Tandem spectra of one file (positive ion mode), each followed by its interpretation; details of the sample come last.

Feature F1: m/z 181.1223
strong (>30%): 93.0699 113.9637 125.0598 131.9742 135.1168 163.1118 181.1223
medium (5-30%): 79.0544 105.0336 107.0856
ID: Likely formula C11H16O2 ([M+H]+, ion C11H17O2+). Retention time: 4.7 min.
Peaks:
  79.0544: C6H7+
  93.0699: C7H9+
  107.0856: C8H11+
  125.0598: C7H9O2+
  135.1168: C10H15+
  163.1118: C11H15O+
  181.1223: precursor

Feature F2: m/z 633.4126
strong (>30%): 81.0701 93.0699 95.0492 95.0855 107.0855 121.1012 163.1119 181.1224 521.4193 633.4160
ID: Tentative composition C40H57O6+. Retention time: 5.0 min.
Peaks:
  81.0701: C6H9+
  93.0699: C7H9+
  95.0492: C6H7O+
  95.0855: C7H11+
  107.0855: C8H11+
  163.1119: C11H15O+
  181.1224: C11H17O2+
  633.4160: precursor

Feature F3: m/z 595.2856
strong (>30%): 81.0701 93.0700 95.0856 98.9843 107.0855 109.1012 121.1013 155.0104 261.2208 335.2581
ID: A weak lead: LPI 18:3, C27H47O12P, [M+H]+. Retention time: 4.8 min.
Peaks:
  81.0701: C6H9+
  93.0700: C7H9+
  95.0856: C7H11+
  98.9843: H4O4P+
  107.0855: C8H11+
  109.1012: C8H13+
  155.0104: C3H8O5P+
  261.2208: C18H29O+
  335.2581: C21H35O3+

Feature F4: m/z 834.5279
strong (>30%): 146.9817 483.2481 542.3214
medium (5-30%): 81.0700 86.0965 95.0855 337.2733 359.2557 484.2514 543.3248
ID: Small ions: 95.0855 C7H11+, 86.0965 C5H12N+, 81.0700 C6H9+. Commonly read as 86.0965 (leucine or isoleucine immonium), though other structures fit. No formula scored well. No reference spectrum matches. Retention time: 5.0 min.

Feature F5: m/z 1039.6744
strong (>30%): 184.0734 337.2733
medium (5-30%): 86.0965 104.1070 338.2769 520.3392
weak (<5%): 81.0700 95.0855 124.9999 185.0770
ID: Tentative composition C52H101N2O14P2+. This scan alone may not settle the call. Retention time: 5.0 min.
Peaks:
  81.0700: C6H9+
  86.0965: C5H12N+
  95.0855: C7H11+
  104.1070: C5H14NO+
  124.9999: C2H6O4P+
  184.0734: C5H15NO4P+
  337.2733: C21H37O3+

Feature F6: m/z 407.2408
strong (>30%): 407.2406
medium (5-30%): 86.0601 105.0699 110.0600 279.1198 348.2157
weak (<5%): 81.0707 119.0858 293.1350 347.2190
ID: Tentative composition C21H36NaO6+. Retention time: 4.9 min.
Peaks:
  81.0707: C6H9+
  105.0699: C8H9+
  119.0858: C9H11+
  279.1198: C13H20NaO5+
  293.1350: C14H22NaO5+
  347.2190: C19H32NaO4+
  407.2406: precursor

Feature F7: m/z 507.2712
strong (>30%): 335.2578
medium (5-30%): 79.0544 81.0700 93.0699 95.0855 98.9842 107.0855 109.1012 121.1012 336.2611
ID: Likely the lipid LPG 18:3 (C24H43O9P, [M+H]+). Retention time: 4.9 min.
Peaks:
  79.0544: C6H7+
  81.0700: C6H9+
  93.0699: C7H9+
  95.0855: C7H11+
  98.9842: H4O4P+
  107.0855: C8H11+
  109.1012: C8H13+
  335.2578: C21H35O3+

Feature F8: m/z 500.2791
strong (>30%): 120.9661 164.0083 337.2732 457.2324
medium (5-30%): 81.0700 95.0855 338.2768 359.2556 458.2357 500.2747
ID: Small ions: 95.0855 C7H11+, 81.0700 C6H9+. No formula scored well. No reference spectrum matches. Retention time: 5.0 min.

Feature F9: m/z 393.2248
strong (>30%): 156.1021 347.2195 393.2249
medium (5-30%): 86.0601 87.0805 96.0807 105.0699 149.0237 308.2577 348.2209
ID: Tentative composition C20H34NaO6+. Retention time: 4.7 min.

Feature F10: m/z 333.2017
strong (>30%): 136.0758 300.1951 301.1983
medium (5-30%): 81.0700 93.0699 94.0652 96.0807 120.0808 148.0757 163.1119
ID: Small ions: 120.0808 C8H10N+, 96.0807 C6H10N+, 94.0652 C6H8N+, 93.0699 C7H9+, 81.0700 C6H9+. Commonly read as 120.0808 (phenylalanine immonium), though other structures fit. No formula scored well. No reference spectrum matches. Retention time: 4.7 min.

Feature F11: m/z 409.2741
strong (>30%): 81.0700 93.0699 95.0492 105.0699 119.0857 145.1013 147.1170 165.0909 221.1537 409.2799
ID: Small ions: 147.1170 C11H15+, 145.1013 C11H13+, 119.0857 C9H11+, 105.0699 C8H9+, 95.0492 C6H7O+, 93.0699 C7H9+, 81.0700 C6H9+. No formula scored well. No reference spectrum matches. Retention time: 5.0 min.

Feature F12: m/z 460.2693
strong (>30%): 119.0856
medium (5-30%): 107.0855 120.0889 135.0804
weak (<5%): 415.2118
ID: Likely formula C26H34O6 ([M+NH4]+, ion C26H38NO6+). This scan alone may not settle the call. Retention time: 4.8 min.
Peaks:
  107.0855: C8H11+
  119.0856: C9H11+
  135.0804: C9H11O+
  415.2118: C24H31O6+

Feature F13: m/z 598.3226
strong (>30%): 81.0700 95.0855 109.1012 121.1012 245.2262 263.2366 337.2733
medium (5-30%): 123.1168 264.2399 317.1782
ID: A weak lead: SQMG 18:2, C27H48O11S, [M+NH4]+. Retention time: 5.0 min.
Peaks:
  81.0700: C6H9+
  95.0855: C7H11+
  109.1012: C8H13+
  123.1168: C9H15+
  245.2262: C18H29+
  263.2366: C18H31O+
  317.1782: C16H29O4S+
  337.2733: C21H37O3+

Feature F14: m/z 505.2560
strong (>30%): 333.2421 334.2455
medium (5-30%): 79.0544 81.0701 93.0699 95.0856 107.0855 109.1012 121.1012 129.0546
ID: A weak lead: LPG 18:4, C24H41O9P, [M+H]+. Retention time: 4.8 min.
Peaks:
  79.0544: C6H7+
  81.0701: C6H9+
  93.0699: C7H9+
  95.0856: C7H11+
  107.0855: C8H11+
  109.1012: C8H13+
  129.0546: C6H9O3+
  333.2421: C21H33O3+

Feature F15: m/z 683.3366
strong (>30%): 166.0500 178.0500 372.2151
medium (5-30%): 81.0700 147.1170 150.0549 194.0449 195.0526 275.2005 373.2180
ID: Small ions: 147.1170 C11H15+, 81.0700 C6H9+. No formula scored well. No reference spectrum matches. Retention time: 4.8 min.

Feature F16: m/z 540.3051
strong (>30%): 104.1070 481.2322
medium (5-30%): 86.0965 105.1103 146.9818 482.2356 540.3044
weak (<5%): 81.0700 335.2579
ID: Likely formula C26H48NO7P ([M+Na]+, ion C26H48NNaO7P+). Likely class: Glycerophospholipids. Retention time: 4.9 min.
Peaks:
  81.0700: C6H9+
  86.0965: C5H12N+
  104.1070: C5H14NO+
  146.9818: C2H5NaO4P+
  335.2579: C21H35O3+
  481.2322: C23H39NaO7P+
  540.3044: precursor

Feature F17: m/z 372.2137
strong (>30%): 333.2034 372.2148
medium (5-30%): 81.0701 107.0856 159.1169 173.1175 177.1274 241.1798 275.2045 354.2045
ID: Likely formula C20H31NO4 ([M+Na]+, ion C20H31NNaO4+). Another ion of the same compound would help confirm this. Retention time: 4.8 min.
Peaks:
  81.0701: C6H9+
  107.0856: C8H11+
  159.1169: C12H15+
  173.1175: C9H17O3+
  177.1274: C12H17O+
  241.1798: C14H25O3+
  333.2034: C18H30NaO4+
  354.2045: C20H29NNaO3+
  372.2148: precursor

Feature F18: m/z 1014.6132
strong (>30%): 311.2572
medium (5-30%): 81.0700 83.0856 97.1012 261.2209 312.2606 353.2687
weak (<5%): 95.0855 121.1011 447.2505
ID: Small ions: 97.1012 C7H13+, 83.0856 C6H11+, 81.0700 C6H9+. No formula scored well. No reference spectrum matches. Retention time: 5.1 min.

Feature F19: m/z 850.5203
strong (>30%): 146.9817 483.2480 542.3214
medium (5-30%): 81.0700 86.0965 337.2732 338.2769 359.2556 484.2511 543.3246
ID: Small ions: 86.0965 C5H12N+, 81.0700 C6H9+. No formula scored well. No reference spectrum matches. Retention time: 5.0 min.

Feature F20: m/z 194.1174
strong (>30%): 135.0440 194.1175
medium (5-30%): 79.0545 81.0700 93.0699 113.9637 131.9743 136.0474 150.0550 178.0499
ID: Tentative composition C11H16NO2+. Retention time: 4.7 min.
Peaks:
  79.0545: C6H7+
  81.0700: C6H9+
  93.0699: C7H9+
  135.0440: C8H7O2+
  150.0550: C8H8NO2+
  194.1175: precursor

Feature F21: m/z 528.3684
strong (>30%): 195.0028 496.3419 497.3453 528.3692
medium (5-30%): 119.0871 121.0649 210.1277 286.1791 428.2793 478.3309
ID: Tentative composition C32H50NO5+. Retention time: 4.8 min.
Peaks:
  121.0649: C8H9O+
  210.1277: C15H16N+
  286.1791: C18H24NO2+
  428.2793: C26H38NO4+
  478.3309: C31H44NO3+
  496.3419: C31H46NO4+
  528.3692: precursor

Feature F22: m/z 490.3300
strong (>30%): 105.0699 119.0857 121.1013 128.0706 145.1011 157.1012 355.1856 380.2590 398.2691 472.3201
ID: Losses from the precursor: H2O to 472.3201. Candidate ion formulas, none certain: C32H44NO3+, score 0.51. If C32H44NO3+: peaks explained: 472.3201 C32H42NO2+, 398.2691 C25H36NO3+, 380.2590 C25H34NO2+, 157.1012 C12H13+, 145.1011 C11H13+, 128.0706 C6H10NO2+, 119.0857 C9H11+, 105.0699 C8H9+. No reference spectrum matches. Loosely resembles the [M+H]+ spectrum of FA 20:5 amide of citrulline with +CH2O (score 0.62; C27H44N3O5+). Retention time: 4.7 min.

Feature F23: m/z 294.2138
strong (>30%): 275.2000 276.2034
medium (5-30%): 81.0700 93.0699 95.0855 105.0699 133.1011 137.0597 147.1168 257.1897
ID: Likely formula C18H28O3 ([M+H]+, ion C18H29O3+). What was isolated is the M+1 isotope of that ion. Retention time: 5.0 min.

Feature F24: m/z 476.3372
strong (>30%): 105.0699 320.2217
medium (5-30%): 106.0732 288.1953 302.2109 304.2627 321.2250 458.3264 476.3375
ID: Tentative composition C28H46NO5+. This scan alone may not settle the call. Retention time: 4.7 min.
Peaks:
  105.0699: C8H9+
  288.1953: C18H26NO2+
  302.2109: C19H28NO2+
  304.2627: C20H34NO+
  320.2217: C19H30NO3+
  458.3264: C28H44NO4+
  476.3375: precursor

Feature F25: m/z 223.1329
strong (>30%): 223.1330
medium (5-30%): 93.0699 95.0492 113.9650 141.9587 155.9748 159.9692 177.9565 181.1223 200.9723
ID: Tentative composition C13H19O3+. This spectrum alone may not be enough to confirm it. Retention time: 5.0 min.

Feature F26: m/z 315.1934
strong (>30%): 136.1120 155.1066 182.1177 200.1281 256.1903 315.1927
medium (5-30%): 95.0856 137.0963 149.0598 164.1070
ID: Tentative composition C18H28NaO3+. Some main peaks are unassigned, so the spectrum may be mixed. Retention time: 5.0 min.

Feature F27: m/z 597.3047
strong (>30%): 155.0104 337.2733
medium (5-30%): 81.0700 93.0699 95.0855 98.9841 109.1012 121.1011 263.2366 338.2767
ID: A weak lead: LPI 18:2, C27H49O12P, [M+H]+. Retention time: 4.9 min.
Peaks:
  81.0700: C6H9+
  93.0699: C7H9+
  95.0855: C7H11+
  98.9841: H4O4P+
  109.1012: C8H13+
  155.0104: C3H8O5P+
  263.2366: C18H31O+
  337.2733: C21H37O3+

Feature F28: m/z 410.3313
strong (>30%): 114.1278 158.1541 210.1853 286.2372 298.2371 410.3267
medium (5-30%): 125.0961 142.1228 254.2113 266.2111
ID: Small ions: 158.1541 C9H20NO+, 142.1228 C8H16NO+, 125.0961 C8H13O+, 114.1278 C7H16N+. No formula scored well. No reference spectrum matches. Retention time: 4.7 min.

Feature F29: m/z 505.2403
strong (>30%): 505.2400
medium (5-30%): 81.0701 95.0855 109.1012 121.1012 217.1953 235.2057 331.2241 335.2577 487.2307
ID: Losses from the precursor: H2O to 487.2307. Candidate ion formulas, none certain: C22H37N2O11+, score 0.55; C23H41N2O6S2+, score 0.19. Top candidate: [M+H]+ of C22H36N2O11. If C22H37N2O11+: fragments: 487.2307 C22H35N2O10+, 335.2577 C21H35O3+, 331.2241 C16H31N2O5+, 235.2057 C16H27O+, 217.1953 C16H25+, 109.1012 C8H13+, 95.0855 C7H11+, 81.0701 C6H9+. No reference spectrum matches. Retention time: 5.0 min.

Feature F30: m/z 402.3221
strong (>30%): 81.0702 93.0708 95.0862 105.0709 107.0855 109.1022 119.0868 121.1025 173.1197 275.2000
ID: Tentative composition C22H44NO5+. This scan alone may not settle the call. Retention time: 4.8 min.

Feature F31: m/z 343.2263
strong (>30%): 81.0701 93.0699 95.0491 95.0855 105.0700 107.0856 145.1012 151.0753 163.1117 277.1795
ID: Candidate ion formulas, none certain: C22H31O3+, score 0.86. If C22H31O3+: main product ions: 277.1795 C17H25O3+, 163.1117 C11H15O+, 151.0753 C9H11O2+, 145.1012 C11H13+, 107.0856 C8H11+, 105.0700 C8H9+, 95.0855 C7H11+, 95.0491 C6H7O+, 93.0699 C7H9+, 81.0701 C6H9+. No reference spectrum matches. Retention time: 5.0 min.

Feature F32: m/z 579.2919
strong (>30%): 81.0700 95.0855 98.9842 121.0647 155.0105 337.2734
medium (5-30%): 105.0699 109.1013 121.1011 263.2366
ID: Tentative composition C27H48O11P+. Likely class: Glycerophospholipids. Retention time: 5.0 min.
Peaks:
  81.0700: C6H9+
  95.0855: C7H11+
  98.9842: H4O4P+
  105.0699: C8H9+
  109.1013: C8H13+
  121.0647: C8H9O+
  155.0105: C3H8O5P+
  263.2366: C18H31O+
  337.2734: C21H37O3+

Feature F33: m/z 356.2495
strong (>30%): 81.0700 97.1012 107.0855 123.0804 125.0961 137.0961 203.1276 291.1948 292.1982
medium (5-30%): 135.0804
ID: Small ions: 137.0961 C9H13O+, 135.0804 C9H11O+, 125.0961 C8H13O+, 123.0804 C8H11O+, 107.0855 C8H11+, 97.1012 C7H13+, 81.0700 C6H9+. No formula scored well. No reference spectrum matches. Retention time: 5.0 min.

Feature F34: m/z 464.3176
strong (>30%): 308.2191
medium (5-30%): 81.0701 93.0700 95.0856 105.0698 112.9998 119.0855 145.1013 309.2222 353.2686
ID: Small ions: 145.1013 C11H13+, 119.0855 C9H11+, 105.0698 C8H9+, 95.0856 C7H11+, 93.0700 C7H9+, 81.0701 C6H9+. No formula scored well. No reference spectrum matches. Retention time: 4.8 min.

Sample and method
Organism: Zea mays
Acquired on: Q-Exactive
Study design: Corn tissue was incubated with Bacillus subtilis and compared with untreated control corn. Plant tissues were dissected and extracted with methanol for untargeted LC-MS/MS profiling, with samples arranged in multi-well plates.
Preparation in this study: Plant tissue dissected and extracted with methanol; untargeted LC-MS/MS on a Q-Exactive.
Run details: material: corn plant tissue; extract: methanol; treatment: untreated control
Data set: Corn-Bacillus Interaction V
